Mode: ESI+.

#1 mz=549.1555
198.1254 = 3
220.0315 = 3
233.0821 = 3 = C13H13O4+
321.1651 = 2
337.1046 = 35 = C18H18NaO5+
338.1080 = 13
546.2856 = 3
546.8057 = 4
547.2405 = 5
549.1587 = 100 = C24H30NaO13+ precursor
Interpretation: C24H30NaO13+; most likely C24H30O13 as [M+Na]+. No structure assigned. This ion alone may not settle the call. Confidence 0.72. It comes off at 173 s.

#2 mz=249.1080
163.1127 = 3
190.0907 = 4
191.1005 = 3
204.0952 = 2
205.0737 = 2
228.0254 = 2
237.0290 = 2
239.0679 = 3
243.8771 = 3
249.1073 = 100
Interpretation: The ion is C12H18NaO4+. This ion alone may not settle the call. It comes off at 188 s.

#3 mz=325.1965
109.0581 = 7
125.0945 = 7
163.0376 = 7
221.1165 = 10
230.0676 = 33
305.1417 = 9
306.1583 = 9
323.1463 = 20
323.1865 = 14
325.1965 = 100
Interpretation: Tentative composition C16H30NaO5+. A better scan would help confirm this. It comes off at 175 s.

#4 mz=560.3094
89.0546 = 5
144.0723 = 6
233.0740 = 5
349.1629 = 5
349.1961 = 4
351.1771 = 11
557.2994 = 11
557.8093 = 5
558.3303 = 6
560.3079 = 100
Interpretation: Tentative composition C27H46NO11+. A better scan would help confirm this. It comes off at 178 s.

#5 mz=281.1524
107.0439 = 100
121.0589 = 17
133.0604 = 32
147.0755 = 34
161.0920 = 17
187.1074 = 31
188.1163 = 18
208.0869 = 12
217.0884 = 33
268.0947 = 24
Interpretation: Formula candidates: C11H25N2O4S+, score 0.59. Top candidate: [M+H]+ of C11H24N2O4S. Assuming C11H25N2O4S+: main product ions: 217.0884 C10H17O3S+, 187.1074 C8H15N2O3+, 161.0920 C6H13N2O3+, 147.0755 C5H11N2O3+, 133.0604 C4H9N2O3+, 121.0589 C3H9N2O3+, 107.0439 C2H7N2O3+. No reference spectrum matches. It comes off at 168 s.

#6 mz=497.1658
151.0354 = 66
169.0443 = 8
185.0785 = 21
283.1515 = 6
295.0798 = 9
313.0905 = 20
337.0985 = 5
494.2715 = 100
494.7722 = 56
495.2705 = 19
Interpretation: Tentative composition C23H29O12+. Much of the strong signal is not assigned to this ion. It comes off at 174 s.

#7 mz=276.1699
121.0301 = 10
133.0855 = 8
159.0677 = 8
200.0315 = 9
205.1605 = 9
232.1799 = 100 = C14H22N3+
233.1792 = 29
235.0878 = 16
260.1634 = 10
276.1669 = 23 = C15H22N3O2+ precursor
Interpretation: The ion is C15H22N3O2+. A better scan would help confirm this. Confidence 0.93. It comes off at 174 s.
Possible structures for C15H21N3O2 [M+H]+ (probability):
  CCCCCc1cccn1C(Cc1cnc[nH]1)C(=O)O (in silico) (0.10)
  something else (0.90)

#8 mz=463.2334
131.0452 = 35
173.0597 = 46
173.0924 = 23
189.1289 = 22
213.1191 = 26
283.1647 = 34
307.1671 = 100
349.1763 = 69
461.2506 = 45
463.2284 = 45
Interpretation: The ion is C25H35O8+. A better scan would help confirm this. Much of the strong signal is not assigned to this ion. It comes off at 186 s.

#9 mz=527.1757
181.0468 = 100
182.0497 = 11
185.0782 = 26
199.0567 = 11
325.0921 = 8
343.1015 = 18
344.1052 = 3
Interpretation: Tentative composition C24H31O13+. A better scan would help confirm this. Much of the strong signal is not assigned to this ion. It comes off at 171 s.

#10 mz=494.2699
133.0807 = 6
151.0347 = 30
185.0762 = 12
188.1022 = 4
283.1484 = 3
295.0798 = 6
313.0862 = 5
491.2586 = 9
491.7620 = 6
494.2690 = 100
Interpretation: Tentative composition C26H40NO8+. This ion alone may not settle the call. It comes off at 174 s.

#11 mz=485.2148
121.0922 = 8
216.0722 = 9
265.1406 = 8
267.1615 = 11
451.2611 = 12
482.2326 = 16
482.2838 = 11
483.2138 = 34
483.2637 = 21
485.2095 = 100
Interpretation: The ion is C25H34NaO8+. This ion alone may not settle the call. It comes off at 187 s.

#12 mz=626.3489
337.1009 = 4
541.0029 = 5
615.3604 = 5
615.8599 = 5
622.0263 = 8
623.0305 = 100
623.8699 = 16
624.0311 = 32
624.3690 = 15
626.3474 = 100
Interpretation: Tentative composition C32H52NO11+. A better scan would help confirm this. Much of the strong signal is not assigned to this ion. It comes off at 181 s.

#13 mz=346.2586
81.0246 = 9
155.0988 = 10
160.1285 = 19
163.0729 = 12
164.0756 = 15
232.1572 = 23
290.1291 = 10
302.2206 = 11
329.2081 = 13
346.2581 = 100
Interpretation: The ion is C18H36NO5+. A better scan would help confirm this. It comes off at 183 s.

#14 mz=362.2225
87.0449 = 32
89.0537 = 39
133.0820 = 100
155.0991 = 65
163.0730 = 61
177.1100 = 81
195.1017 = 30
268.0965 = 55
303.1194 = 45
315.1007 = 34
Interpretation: Fragments with one fitting formula: 87.0449 C4H7O2+. Formula: undetermined. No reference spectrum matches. It comes off at 166 s.

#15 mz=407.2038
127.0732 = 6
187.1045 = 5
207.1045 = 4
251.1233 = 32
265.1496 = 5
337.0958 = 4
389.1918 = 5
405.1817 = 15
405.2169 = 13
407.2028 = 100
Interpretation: Tentative composition C22H31O7+. A better scan would help confirm this. It comes off at 189 s.

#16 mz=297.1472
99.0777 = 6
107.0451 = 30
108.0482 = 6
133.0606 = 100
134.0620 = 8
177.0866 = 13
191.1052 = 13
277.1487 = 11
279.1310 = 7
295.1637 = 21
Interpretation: Tentative composition C19H21O3+. Much of the strong signal is not assigned to this ion. It comes off at 170 s.

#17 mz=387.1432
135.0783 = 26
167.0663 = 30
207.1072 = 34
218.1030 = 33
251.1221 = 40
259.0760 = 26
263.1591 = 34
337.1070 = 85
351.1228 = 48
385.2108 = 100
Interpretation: Tentative composition C21H23O7+. A better scan would help confirm this. Much of the strong signal is not assigned to this ion. It comes off at 189 s.

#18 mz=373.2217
109.0955 = 9
119.0792 = 5
135.1129 = 15
175.1436 = 13
193.1561 = 23 = C13H21O+
211.1661 = 100 = C13H23O2+
212.1706 = 14
Interpretation: C19H33O7+; most likely C19H32O7 as [M+H]+. No structure assigned. A better scan would help confirm this. Confidence 0.75. It comes off at 167 s.

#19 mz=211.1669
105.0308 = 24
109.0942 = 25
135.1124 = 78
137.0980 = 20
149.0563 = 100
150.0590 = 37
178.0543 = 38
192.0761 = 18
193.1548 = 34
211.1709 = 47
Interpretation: The ion is C13H23O2+. A better scan would help confirm this. It comes off at 168 s.

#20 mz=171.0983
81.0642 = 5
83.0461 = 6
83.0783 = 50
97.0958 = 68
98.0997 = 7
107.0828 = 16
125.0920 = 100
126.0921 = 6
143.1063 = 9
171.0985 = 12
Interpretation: Neutral losses: CH2O2 to 125.0920, CH2O2 + H2O to 107.0828. Formula: undetermined. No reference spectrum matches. It comes off at 169 s.

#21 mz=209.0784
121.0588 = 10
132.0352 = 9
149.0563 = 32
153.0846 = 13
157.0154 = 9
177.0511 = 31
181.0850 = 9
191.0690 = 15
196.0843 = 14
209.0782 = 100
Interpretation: Tentative composition C9H14NaO4+. It comes off at 169 s.

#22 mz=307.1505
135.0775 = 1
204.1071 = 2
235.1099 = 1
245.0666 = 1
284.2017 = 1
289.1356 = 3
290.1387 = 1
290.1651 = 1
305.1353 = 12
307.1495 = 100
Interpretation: Tentative composition C15H24NaO5+. A better scan would help confirm this. It comes off at 170 s.

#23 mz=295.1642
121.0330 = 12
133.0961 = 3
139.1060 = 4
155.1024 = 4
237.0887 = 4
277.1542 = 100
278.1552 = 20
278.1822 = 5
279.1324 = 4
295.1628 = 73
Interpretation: Neutral losses: H2O to 277.1542. Formula candidates: C15H23N2O4+, score 0.82. Top candidate: [M+H]+ of C15H22N2O4. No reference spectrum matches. It comes off at 178 s.

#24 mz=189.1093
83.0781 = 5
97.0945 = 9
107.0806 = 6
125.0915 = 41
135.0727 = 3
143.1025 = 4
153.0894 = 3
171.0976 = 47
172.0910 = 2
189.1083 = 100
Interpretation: Neutral losses: H2O to 171.0976, CH2O2 + H2O to 125.0915. Formula: undetermined. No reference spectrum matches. It comes off at 169 s.

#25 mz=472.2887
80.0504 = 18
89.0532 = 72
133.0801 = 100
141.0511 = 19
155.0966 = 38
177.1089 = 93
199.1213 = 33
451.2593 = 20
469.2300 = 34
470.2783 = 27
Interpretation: Fragments with one fitting formula: 80.0504 C5H6N+. Formula: undetermined. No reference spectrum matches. It comes off at 174 s.

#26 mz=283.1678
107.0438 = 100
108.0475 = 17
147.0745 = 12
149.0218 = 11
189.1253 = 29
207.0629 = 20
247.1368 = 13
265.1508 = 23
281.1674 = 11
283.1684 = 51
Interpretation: Tentative composition C19H23O2+. A better scan would help confirm this. Much of the strong signal is not assigned to this ion. It comes off at 182 s.

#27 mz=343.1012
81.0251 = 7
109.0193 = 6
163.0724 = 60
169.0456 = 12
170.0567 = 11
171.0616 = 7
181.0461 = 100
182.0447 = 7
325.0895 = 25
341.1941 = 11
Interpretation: Tentative composition C15H19O9+. A better scan would help confirm this. Much of the strong signal is not assigned to this ion. It comes off at 171 s.

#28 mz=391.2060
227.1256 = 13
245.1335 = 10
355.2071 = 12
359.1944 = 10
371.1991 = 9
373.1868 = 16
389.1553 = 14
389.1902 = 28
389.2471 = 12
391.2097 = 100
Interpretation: Tentative composition C20H32NaO6+. A better scan would help confirm this. It comes off at 187 s.

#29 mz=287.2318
127.1081 = 8
144.0595 = 6
151.0369 = 7
184.1676 = 100 = C11H22NO+
185.1703 = 18
209.1095 = 10
224.1967 = 7
242.2097 = 8 = C14H28NO2+
271.1120 = 6
287.2311 = 7 = C15H31N2O3+ precursor
Interpretation: [M+H]+ of C15H30N2O3, probably carboxymethyl-dimethyl-[3-(octanoylamino)propyl]azanium, CCCCCCCC(=O)NCCC[N+](C)(C)CC(=O)[O-]. A better scan would help confirm this. Confidence 0.75. It comes off at 173 s.
Possible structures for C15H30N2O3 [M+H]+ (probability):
  carboxymethyl-dimethyl-[3-(octanoylamino)propyl]azanium, CCCCCCCC(=O)NCCC[N+](C)(C)CC(=O)[O-] (0.75)
  something else (0.25)

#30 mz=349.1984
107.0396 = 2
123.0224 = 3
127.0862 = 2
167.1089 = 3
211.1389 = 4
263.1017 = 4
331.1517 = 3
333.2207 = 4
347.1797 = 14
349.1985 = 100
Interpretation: Tentative composition C20H29O5+. A better scan would help confirm this. It comes off at 188 s.

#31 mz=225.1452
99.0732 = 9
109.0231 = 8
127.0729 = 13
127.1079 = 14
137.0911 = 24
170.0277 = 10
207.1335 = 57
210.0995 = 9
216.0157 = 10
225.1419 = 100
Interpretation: Neutral losses: H2O to 207.1335. Formula candidates: C8H21N2O5+, score 0.13. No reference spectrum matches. It comes off at 173 s.

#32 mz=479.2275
107.0435 = 100
133.0616 = 21
147.0752 = 15
149.0575 = 8 = C9H9O2+
187.1099 = 46 = C13H15O+
281.1523 = 83 = C19H21O2+
282.1548 = 19
299.1630 = 28 = C19H23O3+
305.1505 = 10
317.1748 = 9 = C19H25O4+
Interpretation: The ion is C25H35O9+. Class: Diarylheptanoids. Confidence 1.00. It comes off at 167 s.

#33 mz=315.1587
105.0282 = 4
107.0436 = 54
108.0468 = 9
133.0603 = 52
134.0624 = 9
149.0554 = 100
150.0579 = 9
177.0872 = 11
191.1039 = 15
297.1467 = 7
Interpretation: Tentative composition C19H23O4+. A better scan would help confirm this. Much of the strong signal is not assigned to this ion. It comes off at 170 s.

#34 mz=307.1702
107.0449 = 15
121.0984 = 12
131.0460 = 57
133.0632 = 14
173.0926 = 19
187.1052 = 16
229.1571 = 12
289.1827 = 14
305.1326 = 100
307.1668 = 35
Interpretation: The ion is C21H23O2+. A better scan would help confirm this. Much of the strong signal is not assigned to this ion. It comes off at 182 s.

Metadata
Sample origin: Homo sapiens
Acquired on: maXis
Sample metadata: clinical group: healthy; material: skin
Dataset: DrugMetabolism
Tags: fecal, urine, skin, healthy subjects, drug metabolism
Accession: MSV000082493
